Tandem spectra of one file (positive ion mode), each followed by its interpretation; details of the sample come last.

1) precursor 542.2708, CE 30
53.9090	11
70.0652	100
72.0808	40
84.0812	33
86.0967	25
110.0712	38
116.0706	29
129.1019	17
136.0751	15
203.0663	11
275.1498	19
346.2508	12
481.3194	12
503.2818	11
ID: Fragments with one fitting formula: 129.1019 C6H13N2O+, 116.0706 C5H10NO2+, 110.0712 C5H8N3+, 86.0967 C5H12N+, 84.0812 C5H10N+, 72.0808 C4H10N+, 70.0652 C4H8N+. Often a marker: 110.0712 (histidine immonium), 86.0967 (leucine or isoleucine immonium), 84.0812 (lysine or pipecolate immonium); isomers are possible. Formula candidates: C25H40N3O10+, score 0.16. Eluted at 337 s.

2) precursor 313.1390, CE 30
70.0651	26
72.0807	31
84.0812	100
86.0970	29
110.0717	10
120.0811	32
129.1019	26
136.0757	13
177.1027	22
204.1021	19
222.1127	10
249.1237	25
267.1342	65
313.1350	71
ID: Mass differences fit CH2O2 to 267.1342. Formula candidates: C14H21N2O6+, score 0.82. The first would be C14H20N2O6 as [M+H]+. Under C14H21N2O6+: assigned ions: 267.1342 C13H19N2O4+, 249.1237 C13H17N2O3+, 222.1127 C12H16NO3+, 204.1021 C12H14NO2+, 177.1027 C10H13N2O+, 136.0757 C8H10NO+, 129.1019 C6H13N2O+, 120.0811 C8H10N+, 86.0970 C5H12N+, 84.0812 C5H10N+, 72.0807 C4H10N+, 70.0651 C4H8N+. The spectrum may be mixed. Eluted at 343 s.

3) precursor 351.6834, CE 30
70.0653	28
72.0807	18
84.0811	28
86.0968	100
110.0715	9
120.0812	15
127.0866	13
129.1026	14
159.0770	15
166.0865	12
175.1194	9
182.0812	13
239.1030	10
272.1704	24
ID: Fragments with one fitting formula: 129.1026 C6H13N2O+, 127.0866 C6H11N2O+, 120.0812 C8H10N+, 110.0715 C5H8N3+, 86.0968 C5H12N+, 84.0811 C5H10N+, 72.0807 C4H10N+, 70.0653 C4H8N+. Often a marker: 120.0812 (phenylalanine immonium), 86.0968 (leucine or isoleucine immonium), 84.0811 (lysine or pipecolate immonium); isomers are possible. The spectrum may be mixed. Eluted at 351 s.

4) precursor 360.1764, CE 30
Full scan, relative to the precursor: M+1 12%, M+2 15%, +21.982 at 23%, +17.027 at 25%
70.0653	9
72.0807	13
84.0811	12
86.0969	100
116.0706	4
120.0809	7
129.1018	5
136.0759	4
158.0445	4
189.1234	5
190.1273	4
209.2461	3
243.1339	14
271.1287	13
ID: Ion formula probably C15H26N3O7+. The call may need more than this one scan. Eluted at 352 s.
Peak assignments: 70.0653 = C4H8N+ | 72.0807 = C4H10N+ | 84.0811 = C5H10N+ | 86.0969 = C5H12N+ | 116.0706 = C5H10NO2+ | 120.0809 = C8H10N+ | 129.1018 = C6H13N2O+ | 136.0759 = C8H10NO+ | 189.1234 = C8H17N2O3+ | 243.1339 = C11H19N2O4+ | 271.1287 = C12H19N2O5+ (loss of C3H7NO2)

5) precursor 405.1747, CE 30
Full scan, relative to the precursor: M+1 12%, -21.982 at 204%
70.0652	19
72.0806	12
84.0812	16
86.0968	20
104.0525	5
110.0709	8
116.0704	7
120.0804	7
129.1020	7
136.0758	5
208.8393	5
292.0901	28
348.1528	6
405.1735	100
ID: Fragments with one fitting formula: 136.0758 C8H10NO+, 129.1020 C6H13N2O+, 120.0804 C8H10N+, 116.0704 C5H10NO2+, 110.0709 C5H8N3+, 86.0968 C5H12N+, 84.0812 C5H10N+, 72.0806 C4H10N+, 70.0652 C4H8N+. Often a marker: 136.0758 (tyrosine immonium), 120.0804 (phenylalanine immonium), 110.0709 (histidine immonium); isomers are possible. Eluted at 352 s.

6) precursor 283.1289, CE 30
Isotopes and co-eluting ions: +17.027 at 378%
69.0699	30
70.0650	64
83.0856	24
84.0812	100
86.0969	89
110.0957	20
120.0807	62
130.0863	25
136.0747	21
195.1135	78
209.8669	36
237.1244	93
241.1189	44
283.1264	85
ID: Mass differences fit C2H2O to 241.1189, CH2O2 to 237.1244. Fragments with one fitting formula: 130.0863 C6H12NO2+, 120.0807 C8H10N+, 86.0969 C5H12N+, 84.0812 C5H10N+, 83.0856 C6H11+, 70.0650 C4H8N+, 69.0699 C5H9+. Often a marker: 120.0807 (phenylalanine immonium), 86.0969 (leucine or isoleucine immonium), 84.0812 (lysine or pipecolate immonium); isomers are possible. Eluted at 353 s.

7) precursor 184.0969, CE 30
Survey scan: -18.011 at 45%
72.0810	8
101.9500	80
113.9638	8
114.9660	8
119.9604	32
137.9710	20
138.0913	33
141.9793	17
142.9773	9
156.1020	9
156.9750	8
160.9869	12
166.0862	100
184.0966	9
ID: Composition C9H14NO3+; not identified further. Some main peaks are unassigned, so the spectrum may be mixed. Eluted at 355 s.

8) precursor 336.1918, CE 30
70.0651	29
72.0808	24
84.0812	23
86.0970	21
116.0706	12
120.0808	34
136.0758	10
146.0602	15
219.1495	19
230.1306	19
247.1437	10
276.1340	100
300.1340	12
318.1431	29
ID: [M+CH3CN+H]+ of C15H22N2O4; a weak lead is H-Tyr-Leu-OH, CC(C)CC(NC(=O)C(N)Cc1ccc(O)cc1)C(=O)O or something close to it. This ion alone may not settle the call. Eluted at 356 s.
Peak assignments: 70.0651 = C4H8N+ | 72.0808 = C4H10N+ | 84.0812 = C5H10N+ | 86.0970 = C5H12N+ | 116.0706 = C5H10NO2+ | 120.0808 = C8H10N+ | 136.0758 = C8H10NO+ | 146.0602 = C9H8NO+ | 219.1495 = C13H19N2O+ | 230.1306 = C15H18O2+• | 247.1437 = C14H19N2O2+ (loss of C3H7NO2) | 276.1340 = C14H18N3O3+ (loss of C3H8O)

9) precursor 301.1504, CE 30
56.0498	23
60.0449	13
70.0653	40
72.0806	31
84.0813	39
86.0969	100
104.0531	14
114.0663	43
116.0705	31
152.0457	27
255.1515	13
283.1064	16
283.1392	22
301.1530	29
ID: Ion formula probably C12H21N4O5+. Eluted at 360 s.
Peak assignments: 56.0498 = C3H6N+ | 60.0449 = C2H6NO+ | 70.0653 = C4H8N+ | 72.0806 = C4H10N+ | 84.0813 = C5H10N+ | 86.0969 = C5H12N+ | 114.0663 = C4H8N3O+ | 116.0705 = C5H10NO2+ | 152.0457 = C6H6N3O2+ | 301.1530 = precursor

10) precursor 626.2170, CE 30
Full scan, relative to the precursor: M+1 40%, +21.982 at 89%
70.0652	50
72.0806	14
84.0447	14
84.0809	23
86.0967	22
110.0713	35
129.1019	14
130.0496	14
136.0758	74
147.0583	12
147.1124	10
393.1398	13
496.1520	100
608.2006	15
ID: Fragments with one fitting formula: 136.0758 C8H10NO+, 130.0496 C5H8NO3+, 129.1019 C6H13N2O+, 110.0713 C5H8N3+, 86.0967 C5H12N+, 84.0809 C5H10N+, 84.0447 C4H6NO+, 72.0806 C4H10N+, 70.0652 C4H8N+. Often a marker: 136.0758 (tyrosine immonium), 110.0713 (histidine immonium), 86.0967 (leucine or isoleucine immonium); isomers are possible. Formula candidates: C31H36N3O9S+, score 0.13. Eluted at 361 s.

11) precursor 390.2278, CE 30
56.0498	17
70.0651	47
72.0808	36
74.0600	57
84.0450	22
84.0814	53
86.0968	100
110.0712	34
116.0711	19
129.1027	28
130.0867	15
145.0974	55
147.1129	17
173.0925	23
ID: Fragments with one fitting formula: 173.0925 C7H13N2O3+, 147.1129 C6H15N2O2+, 145.0974 C6H13N2O2+, 130.0867 C6H12NO2+, 129.1027 C6H13N2O+, 116.0711 C5H10NO2+, 110.0712 C5H8N3+, 86.0968 C5H12N+, 84.0814 C5H10N+, 84.0450 C4H6NO+, 74.0600 C3H8NO+, 72.0808 C4H10N+, 70.0651 C4H8N+, 56.0498 C3H6N+. Often a marker: 110.0712 (histidine immonium), 86.0968 (leucine or isoleucine immonium), 84.0814 (lysine or pipecolate immonium); isomers are possible. Eluted at 362 s.

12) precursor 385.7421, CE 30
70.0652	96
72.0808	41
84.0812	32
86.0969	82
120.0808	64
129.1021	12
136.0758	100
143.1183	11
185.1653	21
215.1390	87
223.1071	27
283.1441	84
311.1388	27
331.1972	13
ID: Fragments with one fitting formula: 143.1183 C7H15N2O+, 136.0758 C8H10NO+, 129.1021 C6H13N2O+, 120.0808 C8H10N+, 86.0969 C5H12N+, 84.0812 C5H10N+, 72.0808 C4H10N+, 70.0652 C4H8N+. Often a marker: 136.0758 (tyrosine immonium), 120.0808 (phenylalanine immonium), 86.0969 (leucine or isoleucine immonium); isomers are possible. The spectrum may be mixed. Eluted at 363 s.

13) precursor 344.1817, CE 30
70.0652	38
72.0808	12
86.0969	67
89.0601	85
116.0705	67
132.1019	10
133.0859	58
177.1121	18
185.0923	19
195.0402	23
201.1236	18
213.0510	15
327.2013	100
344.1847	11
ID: Ion C15H26N3O6+, likely [M+H]+ of C15H25N3O6; structure open. The spectrum may be mixed. Eluted at 369 s.
Peak assignments: 70.0652 = C4H8N+ | 72.0808 = C4H10N+ | 86.0969 = C5H12N+ | 89.0601 = C4H9O2+ | 116.0705 = C5H10NO2+ | 132.1019 = C6H14NO2+ | 133.0859 = C6H13O3+ | 177.1121 = C8H17O4+ | 185.0923 = C8H13N2O3+ | 201.1236 = C9H17N2O3+ | 213.0510 = C8H9N2O5+ | 344.1847 = precursor

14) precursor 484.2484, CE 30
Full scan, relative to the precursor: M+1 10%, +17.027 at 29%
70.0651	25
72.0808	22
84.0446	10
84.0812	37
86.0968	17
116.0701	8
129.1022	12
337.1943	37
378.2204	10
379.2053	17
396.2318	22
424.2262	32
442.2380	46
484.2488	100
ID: Composition C22H35N4O8+; not identified further. The selected precursor is its M+1 isotope peak. Eluted at 370 s.

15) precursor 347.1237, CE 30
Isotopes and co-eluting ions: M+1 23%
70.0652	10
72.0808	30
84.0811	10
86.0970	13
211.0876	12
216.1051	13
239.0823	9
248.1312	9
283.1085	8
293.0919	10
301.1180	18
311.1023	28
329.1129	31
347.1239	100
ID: Ion C17H19N2O6+, likely [M+H]+ of C17H18N2O6; structure open. A better scan would help confirm this. Eluted at 372 s.
Chance of each structure for C17H18N2O6 [M+H]+: O=C(O)c1cc2c([nH]c3ccccc32)c(C(O)CC(O)C(O)CO)n1 (in silico) (0.12) | O=C(O)C(O)CC(O)C(O)C(O)c1nccc2c1[nH]c1ccccc12 (in silico) (0.04) | none of these (0.84)
Peak assignments: 70.0652 = C4H8N+ | 72.0808 = C4H10N+ | 84.0811 = C5H10N+ | 86.0970 = C5H12N+ | 211.0876 = C13H11N2O+ | 239.0823 = C14H11N2O2+ | 283.1085 = C16H15N2O3+ (loss of CH2O2 + H2O) | 293.0919 = C17H13N2O3+ (loss of 3 H2O) | 301.1180 = C16H17N2O4+ (loss of CH2O2) | 311.1023 = C17H15N2O4+ (loss of 2 H2O) | 329.1129 = C17H17N2O5+ (loss of H2O) | 347.1239 = precursor

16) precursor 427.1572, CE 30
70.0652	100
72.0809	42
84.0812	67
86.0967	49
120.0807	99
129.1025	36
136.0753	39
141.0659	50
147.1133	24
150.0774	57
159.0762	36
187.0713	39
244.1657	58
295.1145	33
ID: Mass differences fit C5H8O4 to 295.1145. Fragments with one fitting formula: 159.0762 C6H11N2O3+, 150.0774 C6H8N5+, 147.1133 C6H15N2O2+, 141.0659 C6H9N2O2+, 136.0753 C8H10NO+, 129.1025 C6H13N2O+, 120.0807 C8H10N+, 86.0967 C5H12N+, 84.0812 C5H10N+, 72.0809 C4H10N+, 70.0652 C4H8N+. Often a marker: 136.0753 (tyrosine immonium), 120.0807 (phenylalanine immonium), 86.0967 (leucine or isoleucine immonium); isomers are possible. Formula candidates: C16H23N6O8+, score 0.33. The spectrum may be mixed. Eluted at 374 s.

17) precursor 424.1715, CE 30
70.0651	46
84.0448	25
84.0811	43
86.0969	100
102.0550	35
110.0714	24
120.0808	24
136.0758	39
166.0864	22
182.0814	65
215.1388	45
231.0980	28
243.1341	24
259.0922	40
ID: Ion formula probably C19H26N3O8+. The spectrum may be mixed. Eluted at 380 s.
Peak assignments: 70.0651 = C4H8N+ | 84.0448 = C4H6NO+ | 84.0811 = C5H10N+ | 86.0969 = C5H12N+ | 102.0550 = C4H8NO2+ | 110.0714 = C5H8N3+ | 120.0808 = C8H10N+ | 136.0758 = C8H10NO+ | 166.0864 = C9H12NO2+ | 182.0814 = C9H12NO3+ | 215.1388 = C10H19N2O3+ | 231.0980 = C9H15N2O5+ | 243.1341 = C11H19N2O4+ | 259.0922 = C10H15N2O6+

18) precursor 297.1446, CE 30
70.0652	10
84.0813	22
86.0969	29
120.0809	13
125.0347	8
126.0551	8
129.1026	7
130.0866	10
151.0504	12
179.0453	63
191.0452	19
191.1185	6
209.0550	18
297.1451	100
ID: Ion formula probably C14H21N2O5+. The spectrum may be mixed. Eluted at 383 s.
Peak assignments: 70.0652 = C4H8N+ | 84.0813 = C5H10N+ | 86.0969 = C5H12N+ | 120.0809 = C8H10N+ | 125.0347 = C5H5N2O2+ | 126.0551 = C6H8NO2+ | 129.1026 = C6H13N2O+ | 130.0866 = C6H12NO2+ | 151.0504 = C7H7N2O2+ | 179.0453 = C8H7N2O3+ | 191.1185 = C11H15N2O+ | 209.0550 = C9H9N2O4+ (loss of C5H12O) | 297.1451 = precursor

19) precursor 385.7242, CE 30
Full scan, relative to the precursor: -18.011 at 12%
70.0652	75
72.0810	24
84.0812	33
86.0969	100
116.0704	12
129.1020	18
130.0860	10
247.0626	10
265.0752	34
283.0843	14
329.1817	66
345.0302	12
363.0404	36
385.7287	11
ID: Fragments with one fitting formula: 130.0860 C6H12NO2+, 129.1020 C6H13N2O+, 116.0704 C5H10NO2+, 86.0969 C5H12N+, 84.0812 C5H10N+, 72.0810 C4H10N+, 70.0652 C4H8N+. Often a marker: 86.0969 (leucine or isoleucine immonium), 84.0812 (lysine or pipecolate immonium), 70.0652 (proline immonium); isomers are possible. Eluted at 389 s.

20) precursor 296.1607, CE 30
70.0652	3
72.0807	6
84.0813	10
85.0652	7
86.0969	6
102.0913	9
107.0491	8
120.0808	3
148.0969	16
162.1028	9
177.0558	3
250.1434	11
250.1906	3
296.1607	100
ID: Ion formula probably C14H22N3O4+. The spectrum may be mixed. Eluted at 394 s.
Peak assignments: 70.0652 = C4H8N+ | 72.0807 = C4H10N+ | 84.0813 = C5H10N+ | 85.0652 = C5H9O+ | 86.0969 = C5H12N+ | 102.0913 = C5H12NO+ | 107.0491 = C7H7O+ | 120.0808 = C8H10N+ | 148.0969 = C6H14NO3+ | 162.1028 = C9H12N3+ | 177.0558 = C10H9O3+ | 296.1607 = precursor

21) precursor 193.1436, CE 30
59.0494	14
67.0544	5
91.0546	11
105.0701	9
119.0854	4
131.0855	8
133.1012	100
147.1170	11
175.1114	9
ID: Composition C9H21O4+; not identified further. A better scan would help confirm this. Some main peaks are unassigned, so the spectrum may be mixed. The spectrum may be mixed. Eluted at 395 s.

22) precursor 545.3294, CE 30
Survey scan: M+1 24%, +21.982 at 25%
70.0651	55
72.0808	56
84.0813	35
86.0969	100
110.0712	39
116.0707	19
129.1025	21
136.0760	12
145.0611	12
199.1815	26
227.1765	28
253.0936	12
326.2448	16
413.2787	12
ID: Ion formula probably C24H45N6O8+. Eluted at 396 s.
Peak assignments: 70.0651 = C4H8N+ | 72.0808 = C4H10N+ | 84.0813 = C5H10N+ | 86.0969 = C5H12N+ | 110.0712 = C5H8N3+ | 116.0707 = C5H10NO2+ | 129.1025 = C6H13N2O+ | 136.0760 = C8H10NO+ | 145.0611 = C5H9N2O3+ | 199.1815 = C11H23N2O+ | 227.1765 = C12H23N2O2+ | 253.0936 = C10H13N4O4+ | 326.2448 = C17H32N3O3+

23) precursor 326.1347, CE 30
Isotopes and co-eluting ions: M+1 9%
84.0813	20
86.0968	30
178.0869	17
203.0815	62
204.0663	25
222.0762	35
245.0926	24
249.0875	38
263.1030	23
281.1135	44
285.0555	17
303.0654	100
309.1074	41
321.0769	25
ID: Composition C14H20N3O6+; not identified further. Eluted at 402 s.
Peak assignments: 84.0813 = C5H10N+ | 86.0968 = C5H12N+ | 178.0869 = C10H12NO2+ | 203.0815 = C11H11N2O2+ | 204.0663 = C11H10NO3+ | 222.0762 = C11H12NO4+ | 245.0926 = C13H13N2O3+ (loss of CH7NO3) | 249.0875 = C12H13N2O4+ (loss of C2H7NO2) | 263.1030 = C13H15N2O4+ (loss of CH5NO2) | 281.1135 = C13H17N2O5+ (loss of CH3NO) | 309.1074 = C14H17N2O6+ (loss of NH3)

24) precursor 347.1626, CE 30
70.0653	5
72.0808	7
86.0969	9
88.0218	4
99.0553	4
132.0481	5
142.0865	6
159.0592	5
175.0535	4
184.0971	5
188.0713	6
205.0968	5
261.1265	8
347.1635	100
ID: Fragments with one fitting formula: 142.0865 C7H12NO2+, 99.0553 C4H7N2O+, 86.0969 C5H12N+, 72.0808 C4H10N+, 70.0653 C4H8N+. Often a marker: 86.0969 (leucine or isoleucine immonium), 70.0653 (proline immonium); isomers are possible. Formula candidates: C15H27N2O5S+, score 0.11. Eluted at 405 s.

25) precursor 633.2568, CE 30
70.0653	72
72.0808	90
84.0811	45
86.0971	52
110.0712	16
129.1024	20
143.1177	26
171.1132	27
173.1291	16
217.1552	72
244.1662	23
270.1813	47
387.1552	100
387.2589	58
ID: Fragments with one fitting formula: 173.1291 C8H17N2O2+, 171.1132 C8H15N2O2+, 143.1177 C7H15N2O+, 129.1024 C6H13N2O+, 110.0712 C5H8N3+, 84.0811 C5H10N+, 72.0808 C4H10N+, 70.0653 C4H8N+. Often a marker: 110.0712 (histidine immonium), 84.0811 (lysine or pipecolate immonium), 70.0653 (proline immonium); isomers are possible. Eluted at 406 s.

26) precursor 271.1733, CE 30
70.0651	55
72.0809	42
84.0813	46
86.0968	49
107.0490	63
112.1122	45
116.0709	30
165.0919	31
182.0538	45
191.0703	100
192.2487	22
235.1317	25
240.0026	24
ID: Likely multiply charged ion. This ion alone may not settle the call. Eluted at 406 s.

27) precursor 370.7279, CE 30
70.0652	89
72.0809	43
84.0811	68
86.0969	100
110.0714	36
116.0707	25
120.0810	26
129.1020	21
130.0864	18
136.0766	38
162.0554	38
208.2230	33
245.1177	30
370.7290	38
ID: Fragments with one fitting formula: 130.0864 C6H12NO2+, 129.1020 C6H13N2O+, 120.0810 C8H10N+, 116.0707 C5H10NO2+, 110.0714 C5H8N3+, 86.0969 C5H12N+, 84.0811 C5H10N+, 72.0809 C4H10N+, 70.0652 C4H8N+. Often a marker: 120.0810 (phenylalanine immonium), 110.0714 (histidine immonium), 86.0969 (leucine or isoleucine immonium); isomers are possible. The spectrum may be mixed. Eluted at 411 s.

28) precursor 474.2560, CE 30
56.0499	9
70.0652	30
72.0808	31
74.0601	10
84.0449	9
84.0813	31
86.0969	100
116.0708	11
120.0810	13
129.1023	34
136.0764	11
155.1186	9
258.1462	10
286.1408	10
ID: Ion C20H36N5O8+, likely [M+H]+ of C20H35N5O8; structure open. The spectrum may be mixed. Eluted at 428 s.
Peak assignments: 56.0499 = C3H6N+ | 70.0652 = C4H8N+ | 72.0808 = C4H10N+ | 74.0601 = C3H8NO+ | 84.0449 = C4H6NO+ | 84.0813 = C5H10N+ | 86.0969 = C5H12N+ | 116.0708 = C5H10NO2+ | 120.0810 = C8H10N+ | 129.1023 = C6H13N2O+ | 136.0764 = C8H10NO+ | 155.1186 = C8H15N2O+ | 286.1408 = C12H20N3O5+

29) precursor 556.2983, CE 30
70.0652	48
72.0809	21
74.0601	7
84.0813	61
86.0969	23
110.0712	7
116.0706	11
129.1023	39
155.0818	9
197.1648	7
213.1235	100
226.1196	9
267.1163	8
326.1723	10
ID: Ion C25H42N5O9+, likely [M+H]+ of C25H41N5O9; structure open. A better scan would help confirm this. The spectrum may be mixed. Eluted at 429 s.
Chance of each structure for C25H41N5O9 [M+H]+: CC(=O)NC(C(=O)NC(C(=O)NC(C(=O)N1CCCC1C(=O)N1CCCC1C(=O)O)C(C)C)C(C)O)C(C)O (in silico) (0.18) | none of these (0.82)
Peak assignments: 70.0652 = C4H8N+ | 72.0809 = C4H10N+ | 74.0601 = C3H8NO+ | 84.0813 = C5H10N+ | 86.0969 = C5H12N+ | 110.0712 = C5H8N3+ | 116.0706 = C5H10NO2+ | 129.1023 = C6H13N2O+ | 155.0818 = C7H11N2O2+ | 197.1648 = C11H21N2O+ | 213.1235 = C10H17N2O3+ | 226.1196 = C10H16N3O3+ | 267.1163 = C21H15+

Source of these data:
MS platform: Thermo Q Exactive Orbitrap
Run type: pooled QC
Sample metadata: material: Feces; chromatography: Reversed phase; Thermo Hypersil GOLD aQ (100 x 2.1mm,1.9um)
Data set: An anaerobic pathogen operates oxidative metabolism to colonize the inflamed intestine
Accession: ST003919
